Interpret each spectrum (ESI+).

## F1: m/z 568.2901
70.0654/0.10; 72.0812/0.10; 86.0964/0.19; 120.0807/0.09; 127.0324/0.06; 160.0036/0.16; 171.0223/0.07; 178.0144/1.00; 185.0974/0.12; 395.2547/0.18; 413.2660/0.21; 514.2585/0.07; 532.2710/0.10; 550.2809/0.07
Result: [M+Na]+ of C27H47NO8S; best candidate, uncertain: CC(CCC(=O)NC(CO)CS(=O)(=O)O)C1CCC2C3C(O)CC4CC(O)CCC4(C)C3CC(O)C12C. Likely class: Steroids and steroid derivatives. (p = 0.63). RT = 243 s.
Peaks:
  70.0654: C4H8N+
  72.0812: C4H10N+
  86.0964: C5H12N+
  120.0807: C8H10N+
  185.0974: C8H18NaOS+
  413.2660: C24H38NaO4+
  550.2809: C27H45NNaO7S+ (loss of H2O)
Possible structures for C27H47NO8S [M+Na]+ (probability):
  CC(CCC(=O)NC(CO)CS(=O)(=O)O)C1CCC2C3C(O)CC4CC(O)CCC4(C)C3CC(O)C12C: 0.63
  none of these: 0.37

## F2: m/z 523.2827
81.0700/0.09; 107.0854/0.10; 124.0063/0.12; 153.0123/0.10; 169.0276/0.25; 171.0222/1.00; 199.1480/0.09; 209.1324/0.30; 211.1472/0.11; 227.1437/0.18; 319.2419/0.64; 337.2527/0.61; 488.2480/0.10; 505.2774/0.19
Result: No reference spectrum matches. Ranked ion formulas (unconfirmed): C27H43N2O6S+ (score 0.13, explains 95%). Fragments with one fitting formula: 107.0854 C8H11+, 81.0700 C6H9+. RT = 243 s

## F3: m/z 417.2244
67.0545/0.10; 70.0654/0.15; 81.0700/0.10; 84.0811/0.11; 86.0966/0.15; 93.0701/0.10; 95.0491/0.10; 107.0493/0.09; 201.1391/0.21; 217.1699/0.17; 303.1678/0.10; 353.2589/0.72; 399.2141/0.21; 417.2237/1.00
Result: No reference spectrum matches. No formula scored well. Mass differences fit H2O to 399.2141. Fragments with one fitting formula: 107.0493 C7H7O+, 95.0491 C6H7O+, 93.0701 C7H9+, 86.0966 C5H12N+, 84.0811 C5H10N+, 81.0700 C6H9+, 70.0654 C4H8N+, 67.0545 C5H7+. Often a marker: 86.0966 (leucine or isoleucine immonium), 84.0811 (lysine or pipecolate immonium), 70.0654 (proline immonium); isomers are possible. RT = 241 s

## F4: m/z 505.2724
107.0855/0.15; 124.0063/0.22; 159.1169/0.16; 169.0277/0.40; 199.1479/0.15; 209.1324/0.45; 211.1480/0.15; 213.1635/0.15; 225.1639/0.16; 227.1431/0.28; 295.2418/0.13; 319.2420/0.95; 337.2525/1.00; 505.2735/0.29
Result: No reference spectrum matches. Ranked ion formulas (unconfirmed): C27H41N2O5S+ (score 0.73, explains 96%). Top candidate: [M+NH4]+ of C27H37NO5S. Assuming C27H41N2O5S+: peaks explained: 295.2418 C22H31+, 227.1431 C16H19O+, 225.1639 C17H21+, 213.1635 C16H21+, 211.1480 C16H19+, 199.1479 C15H19+, 159.1169 C12H15+, 124.0063 C2H6NO3S+, 107.0855 C8H11+. RT = 242 s

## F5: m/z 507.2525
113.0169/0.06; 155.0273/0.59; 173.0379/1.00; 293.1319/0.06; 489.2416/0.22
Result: Ion C26H39N2O6S+, likely [M+H]+ of C26H38N2O6S; structure open. Likely class: Fatty Acyls. (p = 0.77). RT = 245 s.
Peaks:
  113.0169: C4H5N2S+
  155.0273: C6H7N2OS+
  293.1319: C15H21N2O2S+
  489.2416: C26H37N2O5S+ (loss of H2O)

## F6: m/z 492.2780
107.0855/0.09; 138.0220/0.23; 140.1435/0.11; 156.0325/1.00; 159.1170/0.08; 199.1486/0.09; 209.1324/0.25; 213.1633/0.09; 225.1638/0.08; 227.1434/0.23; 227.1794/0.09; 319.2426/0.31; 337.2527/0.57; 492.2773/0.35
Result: Ion C27H42NO5S+, likely [M+H-2H2O]+ of C27H45NO7S; structure open. (p = 0.84). RT = 245 s.
Peaks:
  107.0855: C8H11+
  138.0220: C3H8NO3S+
  140.1435: C9H18N+
  156.0325: C3H10NO4S+
  159.1170: C12H15+
  199.1486: C15H19+
  209.1324: C16H17+
  213.1633: C16H21+
  225.1638: C17H21+
  227.1434: C16H19O+
  227.1794: C17H23+
  319.2426: C24H31+
  337.2527: C24H33O+
  492.2773: C27H42NO5S+ precursor

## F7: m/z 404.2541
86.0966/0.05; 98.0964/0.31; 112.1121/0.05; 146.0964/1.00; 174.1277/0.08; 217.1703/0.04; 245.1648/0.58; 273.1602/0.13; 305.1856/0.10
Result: Ion C22H34N3O4+, likely [M+H]+ of C22H33N3O4; structure open. This scan alone may not settle the call. (p = 0.87). RT = 240 s.
Peaks:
  86.0966: C5H12N+
  98.0964: C6H12N+
  112.1121: C7H14N+
  146.0964: C10H12N+
  174.1277: C12H16N+
  217.1703: C14H21N2+
  245.1648: C15H21N2O+
  273.1602: C16H21N2O2+
  305.1856: C17H25N2O3+ (loss of C5H9NO)

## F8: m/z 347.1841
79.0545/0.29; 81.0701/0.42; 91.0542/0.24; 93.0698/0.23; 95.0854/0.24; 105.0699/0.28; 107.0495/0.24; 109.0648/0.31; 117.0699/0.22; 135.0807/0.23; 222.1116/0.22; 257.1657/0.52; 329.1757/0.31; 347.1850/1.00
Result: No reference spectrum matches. No formula scored well. Fragments with one fitting formula: 135.0807 C9H11O+, 117.0699 C9H9+, 109.0648 C7H9O+, 107.0495 C7H7O+, 105.0699 C8H9+, 95.0854 C7H11+, 93.0698 C7H9+, 91.0542 C7H7+, 81.0701 C6H9+, 79.0545 C6H7+. Often a marker: 91.0542 (benzyl or tropylium); isomers are possible. RT = 246 s

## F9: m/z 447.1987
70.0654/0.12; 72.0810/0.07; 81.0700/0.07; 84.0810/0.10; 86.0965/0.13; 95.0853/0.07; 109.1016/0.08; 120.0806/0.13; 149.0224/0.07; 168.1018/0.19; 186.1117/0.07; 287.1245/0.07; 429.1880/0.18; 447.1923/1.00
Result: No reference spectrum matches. Ranked ion formulas (unconfirmed): C19H31N2O10+ (score 0.12, explains 95%). Mass differences fit H2O to 429.1880. Fragments with one fitting formula: 120.0806 C8H10N+, 109.1016 C8H13+, 95.0853 C7H11+, 86.0965 C5H12N+, 84.0810 C5H10N+, 81.0700 C6H9+, 72.0810 C4H10N+, 70.0654 C4H8N+. Often a marker: 120.0806 (phenylalanine immonium), 86.0965 (leucine or isoleucine immonium), 84.0810 (lysine or pipecolate immonium); isomers are possible. RT = 248 s

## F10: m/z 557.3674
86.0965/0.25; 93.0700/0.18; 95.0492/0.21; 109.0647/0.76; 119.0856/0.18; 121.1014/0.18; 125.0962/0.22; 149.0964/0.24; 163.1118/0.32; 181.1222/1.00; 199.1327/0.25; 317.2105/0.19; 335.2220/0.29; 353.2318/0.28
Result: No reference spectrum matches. No formula scored well. Fragments with one fitting formula: 163.1118 C11H15O+, 149.0964 C10H13O+, 125.0962 C8H13O+, 119.0856 C9H11+, 109.0647 C7H9O+, 95.0492 C6H7O+, 93.0700 C7H9+, 86.0965 C5H12N+. Often a marker: 86.0965 (leucine or isoleucine immonium); isomers are possible. RT = 241 s

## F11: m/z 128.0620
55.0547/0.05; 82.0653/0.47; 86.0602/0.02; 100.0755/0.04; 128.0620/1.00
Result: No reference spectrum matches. No formula scored well. RT = 248 s

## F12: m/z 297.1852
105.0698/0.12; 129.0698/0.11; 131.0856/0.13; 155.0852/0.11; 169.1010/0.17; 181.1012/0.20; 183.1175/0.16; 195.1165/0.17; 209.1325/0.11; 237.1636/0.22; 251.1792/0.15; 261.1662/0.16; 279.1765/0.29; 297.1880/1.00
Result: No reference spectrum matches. No formula scored well. Mass differences fit CH2O2 to 251.1792, C2H4O2 to 237.1636. Fragments with one fitting formula: 169.1010 C13H13+, 155.0852 C12H11+, 131.0856 C10H11+, 129.0698 C10H9+, 105.0698 C8H9+. RT = 247 s

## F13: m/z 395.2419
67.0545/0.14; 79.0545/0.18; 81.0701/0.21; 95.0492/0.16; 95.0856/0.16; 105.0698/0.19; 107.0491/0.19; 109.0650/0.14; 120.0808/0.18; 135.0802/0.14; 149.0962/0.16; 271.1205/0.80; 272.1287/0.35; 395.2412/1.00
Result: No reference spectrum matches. No formula scored well. Fragments with one fitting formula: 149.0962 C10H13O+, 135.0802 C9H11O+, 120.0808 C8H10N+, 109.0650 C7H9O+, 107.0491 C7H7O+, 105.0698 C8H9+, 95.0856 C7H11+, 95.0492 C6H7O+, 81.0701 C6H9+, 79.0545 C6H7+, 67.0545 C5H7+. Often a marker: 120.0808 (phenylalanine immonium); isomers are possible. RT = 247 s

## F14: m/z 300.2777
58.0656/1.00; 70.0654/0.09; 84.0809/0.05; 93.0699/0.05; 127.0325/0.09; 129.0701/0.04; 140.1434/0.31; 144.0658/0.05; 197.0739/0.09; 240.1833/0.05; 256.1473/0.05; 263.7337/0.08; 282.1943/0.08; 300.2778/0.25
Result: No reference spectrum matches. No formula scored well. Fragments with one fitting formula: 70.0654 C4H8N+, 58.0656 C3H8N+. RT = 246 s

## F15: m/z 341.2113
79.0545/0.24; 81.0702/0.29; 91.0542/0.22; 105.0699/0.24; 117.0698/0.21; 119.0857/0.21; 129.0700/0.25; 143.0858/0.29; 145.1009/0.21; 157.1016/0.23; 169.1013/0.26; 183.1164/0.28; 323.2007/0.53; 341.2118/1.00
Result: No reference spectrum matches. No formula scored well. Mass differences fit H2O to 323.2007. Fragments with one fitting formula: 169.1013 C13H13+, 157.1016 C12H13+, 145.1009 C11H13+, 143.0858 C11H11+, 129.0700 C10H9+, 119.0857 C9H11+, 117.0698 C9H9+, 105.0699 C8H9+, 91.0542 C7H7+, 81.0702 C6H9+, 79.0545 C6H7+. Often a marker: 91.0542 (benzyl or tropylium); isomers are possible. RT = 246 s

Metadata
Source given for the study: environmental samples
Mass spectrometer: Q Exactive
Study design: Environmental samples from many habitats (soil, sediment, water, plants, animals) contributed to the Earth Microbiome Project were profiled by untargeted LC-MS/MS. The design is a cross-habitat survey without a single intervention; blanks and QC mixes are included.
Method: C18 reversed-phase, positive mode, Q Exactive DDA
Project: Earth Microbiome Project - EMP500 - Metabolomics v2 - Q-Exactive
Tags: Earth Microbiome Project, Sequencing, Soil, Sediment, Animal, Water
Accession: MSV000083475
